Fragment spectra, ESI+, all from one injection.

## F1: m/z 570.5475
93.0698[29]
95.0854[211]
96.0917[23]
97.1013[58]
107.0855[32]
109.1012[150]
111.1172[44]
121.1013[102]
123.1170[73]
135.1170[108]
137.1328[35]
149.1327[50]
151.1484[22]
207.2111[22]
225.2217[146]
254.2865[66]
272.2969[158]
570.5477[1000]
By mass alone: 151.1484 C11H19+, 149.1327 C11H17+, 137.1328 C10H17+, 135.1170 C10H15+, 123.1170 C9H15+, 121.1013 C9H13+, 111.1172 C8H15+, 109.1012 C8H13+, 107.0855 C8H11+, 97.1013 C7H13+, 95.0854 C7H11+, 93.0698 C7H9+. Formula: undetermined. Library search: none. Retention time: 15.4 min.

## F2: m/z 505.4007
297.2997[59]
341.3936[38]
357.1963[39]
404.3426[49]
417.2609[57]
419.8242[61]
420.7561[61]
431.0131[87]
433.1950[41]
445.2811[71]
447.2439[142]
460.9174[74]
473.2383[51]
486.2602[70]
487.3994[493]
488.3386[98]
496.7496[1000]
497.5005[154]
Ion formula probably C30H53N2O4+. This scan alone may not settle the call. Some main peaks are unassigned, so the spectrum may be mixed. Retention time: 15.5 min.

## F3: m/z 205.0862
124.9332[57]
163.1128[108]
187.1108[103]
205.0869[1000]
Ion formula probably C12H13O3+. This scan alone may not settle the call. Retention time: 15.5 min.

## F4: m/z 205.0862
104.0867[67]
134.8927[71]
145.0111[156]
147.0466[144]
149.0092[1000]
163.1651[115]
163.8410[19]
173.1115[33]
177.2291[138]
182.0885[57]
Ion formula probably C12H13O3+. This scan alone may not settle the call. Some main peaks are unassigned, so the spectrum may be mixed. Retention time: 15.5 min.

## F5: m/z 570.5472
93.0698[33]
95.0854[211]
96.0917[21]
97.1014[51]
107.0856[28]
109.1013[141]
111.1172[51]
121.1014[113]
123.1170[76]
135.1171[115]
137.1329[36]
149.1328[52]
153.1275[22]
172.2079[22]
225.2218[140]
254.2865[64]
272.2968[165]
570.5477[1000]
By mass alone: 153.1275 C10H17O+, 149.1328 C11H17+, 137.1329 C10H17+, 135.1171 C10H15+, 123.1170 C9H15+, 121.1014 C9H13+, 111.1172 C8H15+, 109.1013 C8H13+, 107.0856 C8H11+, 97.1014 C7H13+, 95.0854 C7H11+, 93.0698 C7H9+. Formula: undetermined. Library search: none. Retention time: 15.5 min.

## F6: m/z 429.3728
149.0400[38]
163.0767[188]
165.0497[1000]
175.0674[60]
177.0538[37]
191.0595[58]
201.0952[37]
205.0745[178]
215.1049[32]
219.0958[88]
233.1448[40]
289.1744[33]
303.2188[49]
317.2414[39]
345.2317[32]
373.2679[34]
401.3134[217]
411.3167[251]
The ion is C29H49O2+. This scan alone may not settle the call. Some main peaks are unassigned, so the spectrum may be mixed. Retention time: 15.6 min.

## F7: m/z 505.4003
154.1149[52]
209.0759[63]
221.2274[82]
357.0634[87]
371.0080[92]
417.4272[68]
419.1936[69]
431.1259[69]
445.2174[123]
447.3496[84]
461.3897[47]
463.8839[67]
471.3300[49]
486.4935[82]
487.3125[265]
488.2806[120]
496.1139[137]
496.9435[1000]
Ion formula probably C30H53N2O4+. This scan alone may not settle the call. Some main peaks are unassigned, so the spectrum may be mixed. Retention time: 15.7 min.

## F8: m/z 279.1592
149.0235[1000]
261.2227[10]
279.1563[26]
C16H23O4+; most likely C16H22O4 as [M+H]+. No structure assigned. Likely class: Benzene and substituted derivatives. (p = 0.82). Retention time: 15.7 min.
Annotated peaks: 149.0235 C8H5O3+ (loss of C8H18O); 279.1563 C16H23O4+ precursor
Possible structures for C16H22O4 [M+H]+ (probability): Dibutyl phthalate, CCCCOC(=O)c1ccccc1C(=O)OCCCC: 27%; Diisobutyl phthalate, CC(C)COC(=O)c1ccccc1C(=O)OCC(C)C: 6%; Octyl hydrogen phthalate, CCCCCCCCOC(=O)c1ccccc1C(=O)O: 5%; something else: 62%

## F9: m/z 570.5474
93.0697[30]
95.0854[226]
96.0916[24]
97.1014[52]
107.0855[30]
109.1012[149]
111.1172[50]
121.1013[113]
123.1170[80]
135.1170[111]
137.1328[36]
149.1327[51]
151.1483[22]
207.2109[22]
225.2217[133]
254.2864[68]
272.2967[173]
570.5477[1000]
By mass alone: 151.1483 C11H19+, 149.1327 C11H17+, 137.1328 C10H17+, 135.1170 C10H15+, 123.1170 C9H15+, 121.1013 C9H13+, 111.1172 C8H15+, 109.1012 C8H13+, 107.0855 C8H11+, 97.1014 C7H13+, 95.0854 C7H11+, 93.0697 C7H9+. Formula: undetermined. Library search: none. Retention time: 15.7 min.

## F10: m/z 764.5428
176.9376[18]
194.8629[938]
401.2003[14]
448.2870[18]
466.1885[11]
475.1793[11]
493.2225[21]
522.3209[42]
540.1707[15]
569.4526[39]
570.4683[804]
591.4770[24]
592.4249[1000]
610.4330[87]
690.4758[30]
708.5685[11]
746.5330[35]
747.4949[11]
Ion formula probably C40H79NO10P+. This scan alone may not settle the call. Some main peaks are unassigned, so the spectrum may be mixed. Retention time: 15.8 min.

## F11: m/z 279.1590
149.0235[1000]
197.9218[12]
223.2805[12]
C16H23O4+; most likely C16H22O4 as [M+H]+. No structure assigned. Likely class: Benzene and substituted derivatives. (p = 0.80). Retention time: 15.8 min.
Annotated peaks: 149.0235 C8H5O3+ (loss of C8H18O)
Possible structures for C16H22O4 [M+H]+ (probability): Dibutyl phthalate, CCCCOC(=O)c1ccccc1C(=O)OCCCC: 27%; Diisobutyl phthalate, CC(C)COC(=O)c1ccccc1C(=O)OCC(C)C: 5%; Octyl hydrogen phthalate, CCCCCCCCOC(=O)c1ccccc1C(=O)O: 5%; something else: 63%

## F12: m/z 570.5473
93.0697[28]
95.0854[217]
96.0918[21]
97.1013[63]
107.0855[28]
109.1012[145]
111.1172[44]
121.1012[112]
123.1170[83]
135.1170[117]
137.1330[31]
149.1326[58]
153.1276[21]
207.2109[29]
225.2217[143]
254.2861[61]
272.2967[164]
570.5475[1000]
By mass alone: 153.1276 C10H17O+, 149.1326 C11H17+, 137.1330 C10H17+, 135.1170 C10H15+, 123.1170 C9H15+, 121.1012 C9H13+, 111.1172 C8H15+, 109.1012 C8H13+, 107.0855 C8H11+, 97.1013 C7H13+, 95.0854 C7H11+, 93.0697 C7H9+. Formula: undetermined. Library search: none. Retention time: 16.0 min.

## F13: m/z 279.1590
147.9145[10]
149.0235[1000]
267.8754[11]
C16H23O4+; most likely C16H22O4 as [M+H]+. No structure assigned. Likely class: Benzene and substituted derivatives. (p = 0.79). Retention time: 16.0 min.
Annotated peaks: 149.0235 C8H5O3+ (loss of C8H18O)
Possible structures for C16H22O4 [M+H]+ (probability): Dibutyl phthalate, CCCCOC(=O)c1ccccc1C(=O)OCCCC: 27%; Diisobutyl phthalate, CC(C)COC(=O)c1ccccc1C(=O)OCC(C)C: 5%; Octyl hydrogen phthalate, CCCCCCCCOC(=O)c1ccccc1C(=O)O: 5%; something else: 63%

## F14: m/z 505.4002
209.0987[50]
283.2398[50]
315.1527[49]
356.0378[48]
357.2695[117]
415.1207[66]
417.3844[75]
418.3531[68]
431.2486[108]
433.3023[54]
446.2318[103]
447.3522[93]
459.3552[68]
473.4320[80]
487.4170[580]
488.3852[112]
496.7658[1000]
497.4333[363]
Ion formula probably C30H53N2O4+. This scan alone may not settle the call. Some main peaks are unassigned, so the spectrum may be mixed. Retention time: 16.0 min.

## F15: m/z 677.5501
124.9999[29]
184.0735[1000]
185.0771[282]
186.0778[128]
Ion formula probably C37H76N2O6P+. The selected precursor is its M+2 isotope peak. (p = 0.63). Retention time: 16.1 min.

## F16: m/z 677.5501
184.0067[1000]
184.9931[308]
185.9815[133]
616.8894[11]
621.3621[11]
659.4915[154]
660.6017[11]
Reads as inorganic or metal-containing ion. This scan alone may not settle the call. (p = 0.78). Retention time: 16.1 min.

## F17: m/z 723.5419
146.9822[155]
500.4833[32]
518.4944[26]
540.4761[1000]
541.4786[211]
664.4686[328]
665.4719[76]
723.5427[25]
A weak lead: SM 34:2;O2, C39H77N2O6P, [M+Na]+. (p = 0.53). Retention time: 16.3 min.
Annotated peaks: 146.9822 C2H5NaO4P+; 664.4686 C36H68NNaO6P+ (loss of C3H9N); 723.5427 C39H77N2NaO6P+ precursor

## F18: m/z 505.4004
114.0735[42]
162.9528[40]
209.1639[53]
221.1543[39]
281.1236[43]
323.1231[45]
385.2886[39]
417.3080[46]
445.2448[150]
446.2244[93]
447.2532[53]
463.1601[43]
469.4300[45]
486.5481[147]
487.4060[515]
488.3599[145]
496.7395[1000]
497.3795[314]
Ion formula probably C30H53N2O4+. This scan alone may not settle the call. Some main peaks are unassigned, so the spectrum may be mixed. Retention time: 16.3 min.

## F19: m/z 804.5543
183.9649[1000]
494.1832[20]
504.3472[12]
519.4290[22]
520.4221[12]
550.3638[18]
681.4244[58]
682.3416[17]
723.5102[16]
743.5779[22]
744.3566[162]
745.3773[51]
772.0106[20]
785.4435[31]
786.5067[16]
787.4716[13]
A weak lead: PC 38:7, C46H78NO8P, [M+H]+. This scan alone may not settle the call. (p = 0.69). Retention time: 16.4 min.
Annotated peaks: 183.9649 C2H3NO7P+

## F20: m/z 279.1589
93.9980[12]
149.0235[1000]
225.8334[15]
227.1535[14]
C16H23O4+; most likely C16H22O4 as [M+H]+. No structure assigned. (p = 0.79). Retention time: 16.4 min.
Annotated peaks: 149.0235 C8H5O3+ (loss of C8H18O)
Possible structures for C16H22O4 [M+H]+ (probability): Dibutyl phthalate, CCCCOC(=O)c1ccccc1C(=O)OCCCC: 27%; Octyl hydrogen phthalate, CCCCCCCCOC(=O)c1ccccc1C(=O)O: 7%; Diisobutyl phthalate, CC(C)COC(=O)c1ccccc1C(=O)OCC(C)C: 7%; something else: 59%

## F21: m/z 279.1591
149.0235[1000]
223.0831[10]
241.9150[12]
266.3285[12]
C16H23O4+; most likely C16H22O4 as [M+H]+. No structure assigned. Likely class: Benzene and substituted derivatives. (p = 0.78). Retention time: 16.5 min.
Annotated peaks: 149.0235 C8H5O3+ (loss of C8H18O)
Possible structures for C16H22O4 [M+H]+ (probability): Dibutyl phthalate, CCCCOC(=O)c1ccccc1C(=O)OCCCC: 27%; Diisobutyl phthalate, CC(C)COC(=O)c1ccccc1C(=O)OCC(C)C: 7%; Octyl hydrogen phthalate, CCCCCCCCOC(=O)c1ccccc1C(=O)O: 6%; something else: 60%

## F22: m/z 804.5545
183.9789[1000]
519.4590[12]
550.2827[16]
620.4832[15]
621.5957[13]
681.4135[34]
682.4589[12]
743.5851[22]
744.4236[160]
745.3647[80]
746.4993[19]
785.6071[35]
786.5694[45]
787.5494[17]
C46H79NO8P+; most likely C46H78NO8P as [M+H]+. No structure assigned. This scan alone may not settle the call. (p = 0.93). Retention time: 16.6 min.

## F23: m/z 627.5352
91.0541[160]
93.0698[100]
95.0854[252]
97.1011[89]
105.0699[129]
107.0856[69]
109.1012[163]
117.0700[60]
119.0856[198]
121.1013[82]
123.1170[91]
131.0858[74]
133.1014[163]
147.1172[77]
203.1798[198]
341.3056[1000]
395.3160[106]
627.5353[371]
Ion formula probably C41H71O4+. Retention time: 16.6 min.
Annotated peaks: 91.0541 C7H7+; 93.0698 C7H9+; 95.0854 C7H11+; 97.1011 C7H13+; 105.0699 C8H9+; 107.0856 C8H11+; 109.1012 C8H13+; 117.0700 C9H9+; 119.0856 C9H11+; 121.1013 C9H13+; 123.1170 C9H15+; 131.0858 C10H11+; 133.1014 C10H13+; 147.1172 C11H15+; 203.1798 C15H23+; 341.3056 C21H41O3+; 395.3160 C24H43O4+; 627.5353 C41H71O4+ precursor

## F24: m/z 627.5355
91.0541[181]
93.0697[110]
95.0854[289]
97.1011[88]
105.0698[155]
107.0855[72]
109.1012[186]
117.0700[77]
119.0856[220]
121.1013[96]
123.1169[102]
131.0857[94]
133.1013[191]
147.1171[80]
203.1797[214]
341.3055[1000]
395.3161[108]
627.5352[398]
Ion formula probably C41H71O4+. Retention time: 16.7 min.
Annotated peaks: 91.0541 C7H7+; 93.0697 C7H9+; 95.0854 C7H11+; 97.1011 C7H13+; 105.0698 C8H9+; 107.0855 C8H11+; 109.1012 C8H13+; 117.0700 C9H9+; 119.0856 C9H11+; 121.1013 C9H13+; 123.1169 C9H15+; 131.0857 C10H11+; 133.1013 C10H13+; 147.1171 C11H15+; 203.1797 C15H23+; 341.3055 C21H41O3+; 395.3161 C24H43O4+; 627.5352 C41H71O4+ precursor

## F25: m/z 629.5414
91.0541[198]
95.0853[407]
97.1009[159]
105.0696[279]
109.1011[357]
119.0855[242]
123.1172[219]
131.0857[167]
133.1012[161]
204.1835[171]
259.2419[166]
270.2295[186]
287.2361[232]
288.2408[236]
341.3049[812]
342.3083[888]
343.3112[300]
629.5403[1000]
Ion formula probably C41H71O4+. Likely class: Glycerolipids. The selected precursor is its M+2 isotope peak. (p = 0.85). Retention time: 16.9 min.

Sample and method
Sample origin: Homo sapiens
Instrument: LTQ Velos ETD
Material: blood plasma
Clinical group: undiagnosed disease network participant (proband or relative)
Method: LC-MS/MS lipidomics positive mode
Study: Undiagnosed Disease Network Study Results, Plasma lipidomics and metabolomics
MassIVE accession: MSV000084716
